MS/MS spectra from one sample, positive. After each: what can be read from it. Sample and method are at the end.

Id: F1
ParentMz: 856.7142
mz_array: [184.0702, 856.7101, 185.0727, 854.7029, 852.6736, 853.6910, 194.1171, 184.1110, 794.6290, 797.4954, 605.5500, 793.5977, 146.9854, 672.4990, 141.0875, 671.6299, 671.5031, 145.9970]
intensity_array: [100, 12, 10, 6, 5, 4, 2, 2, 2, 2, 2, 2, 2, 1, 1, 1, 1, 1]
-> Best ion formula, uncertain: C50H99NO7P+. A better scan would help confirm this. Retention time: 541 s.

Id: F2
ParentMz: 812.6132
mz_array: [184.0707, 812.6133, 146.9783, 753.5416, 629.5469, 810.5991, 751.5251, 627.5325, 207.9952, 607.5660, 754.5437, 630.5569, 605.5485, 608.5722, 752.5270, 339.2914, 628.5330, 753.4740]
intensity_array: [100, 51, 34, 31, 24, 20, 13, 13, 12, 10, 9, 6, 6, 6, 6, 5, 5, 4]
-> Composition C46H87NO8P+; not identified further. Retention time: 542 s.

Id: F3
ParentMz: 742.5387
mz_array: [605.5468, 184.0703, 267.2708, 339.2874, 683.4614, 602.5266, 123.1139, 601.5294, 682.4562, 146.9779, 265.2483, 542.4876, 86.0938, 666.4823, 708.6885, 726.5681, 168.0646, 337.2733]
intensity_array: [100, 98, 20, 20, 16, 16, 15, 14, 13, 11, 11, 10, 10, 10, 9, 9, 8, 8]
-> Best ion formula, uncertain: C41H77NO8P+. Retention time: 558 s.
Peak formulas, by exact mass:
m/z 168.0646 C8H10NO3+
m/z 337.2733 C21H37O3+
m/z 339.2874 C21H39O3+
m/z 601.5294 C36H74O4P+ (loss of C5H3NO4)
m/z 602.5266 C35H73NO4P+ (loss of C6H4O4)
m/z 605.5468 C39H73O4+ (loss of C2H4NO4P)
m/z 666.4823 C38H69NO6P+ (loss of C3H8O2)
m/z 683.4614 C38H68O8P+ (loss of C3H9N)

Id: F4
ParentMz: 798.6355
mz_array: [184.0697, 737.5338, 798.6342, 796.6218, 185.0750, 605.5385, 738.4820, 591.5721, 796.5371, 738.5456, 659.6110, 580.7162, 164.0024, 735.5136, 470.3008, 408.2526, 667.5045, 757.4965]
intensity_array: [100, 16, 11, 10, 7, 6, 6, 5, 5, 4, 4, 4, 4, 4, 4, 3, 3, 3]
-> Best ion formula, uncertain: C46H89NO7P+. Retention time: 579 s.

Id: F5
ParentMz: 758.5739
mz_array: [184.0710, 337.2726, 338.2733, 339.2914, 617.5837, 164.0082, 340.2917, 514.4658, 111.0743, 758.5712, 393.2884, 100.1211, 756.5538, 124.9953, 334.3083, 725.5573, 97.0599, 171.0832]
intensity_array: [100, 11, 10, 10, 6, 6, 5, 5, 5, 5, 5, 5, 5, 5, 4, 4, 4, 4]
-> Best ion formula, uncertain: C42H81NO8P+. A better scan would help confirm this. Retention time: 616 s.
Peak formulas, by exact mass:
m/z 334.3083 C22H40NO+
m/z 337.2726 C21H37O3+
m/z 617.5837 C41H77O3+ (loss of CH4NO5P)
m/z 758.5712 C42H81NO8P+ precursor

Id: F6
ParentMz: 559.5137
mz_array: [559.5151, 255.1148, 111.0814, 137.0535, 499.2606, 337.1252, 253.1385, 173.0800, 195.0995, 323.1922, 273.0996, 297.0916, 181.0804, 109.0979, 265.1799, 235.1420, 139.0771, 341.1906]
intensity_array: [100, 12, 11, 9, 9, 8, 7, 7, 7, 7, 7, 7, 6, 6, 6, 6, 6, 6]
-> Best ion formula, uncertain: C34H68N2NaO2+. Another ion of the same compound would help confirm this. Retention time: 638 s.

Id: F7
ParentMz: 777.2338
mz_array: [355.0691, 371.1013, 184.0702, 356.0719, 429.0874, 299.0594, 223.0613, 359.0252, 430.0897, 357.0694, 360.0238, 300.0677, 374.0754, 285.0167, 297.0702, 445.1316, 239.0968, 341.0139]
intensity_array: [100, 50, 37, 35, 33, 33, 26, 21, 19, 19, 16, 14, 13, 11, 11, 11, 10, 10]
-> Reads as siloxane background ion. Retention time: 642 s.

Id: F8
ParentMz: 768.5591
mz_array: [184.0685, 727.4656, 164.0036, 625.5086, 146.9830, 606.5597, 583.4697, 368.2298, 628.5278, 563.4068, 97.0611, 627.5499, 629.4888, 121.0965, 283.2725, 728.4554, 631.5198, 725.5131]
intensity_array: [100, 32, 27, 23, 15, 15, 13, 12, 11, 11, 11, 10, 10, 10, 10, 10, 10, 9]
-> Best ion formula, uncertain: C43H79NO8P+. A better scan would help confirm this. Retention time: 653 s.

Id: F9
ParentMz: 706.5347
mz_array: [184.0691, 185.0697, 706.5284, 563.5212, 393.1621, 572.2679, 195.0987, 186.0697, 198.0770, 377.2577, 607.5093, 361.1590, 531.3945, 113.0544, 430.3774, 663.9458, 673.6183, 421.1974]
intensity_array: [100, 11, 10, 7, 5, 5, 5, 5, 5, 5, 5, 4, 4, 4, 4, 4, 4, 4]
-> Best ion formula, uncertain: C38H77NO8P+. Retention time: 761 s.

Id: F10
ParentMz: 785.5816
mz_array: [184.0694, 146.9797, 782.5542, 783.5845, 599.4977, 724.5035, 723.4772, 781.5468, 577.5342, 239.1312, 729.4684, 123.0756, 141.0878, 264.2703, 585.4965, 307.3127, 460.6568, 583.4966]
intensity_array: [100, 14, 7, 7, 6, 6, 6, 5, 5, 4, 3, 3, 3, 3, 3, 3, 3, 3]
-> Best ion formula, uncertain: C43H82N2O8P+. Retention time: 769 s.

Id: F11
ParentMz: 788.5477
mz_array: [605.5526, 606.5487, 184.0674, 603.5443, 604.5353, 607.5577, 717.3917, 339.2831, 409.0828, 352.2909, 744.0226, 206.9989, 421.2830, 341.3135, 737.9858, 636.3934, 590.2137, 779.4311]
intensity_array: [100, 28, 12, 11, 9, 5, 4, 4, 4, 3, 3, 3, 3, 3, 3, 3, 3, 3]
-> Best ion formula, uncertain: C42H79NO10P+. A better scan would help confirm this. Retention time: 813 s.
Peak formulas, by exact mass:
m/z 603.5443 C36H76O4P+ (loss of C6H3NO6)
m/z 605.5526 C39H73O4+ (loss of C3H6NO6P)

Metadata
Organism: Homo sapiens
MS platform: maXis
Method: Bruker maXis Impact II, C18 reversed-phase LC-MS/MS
Clinical group: cystic fibrosis
Extract: ethyl acetate and methanol
Material: sputum
Study: Longitudinal CF Sputum Samples
MassIVE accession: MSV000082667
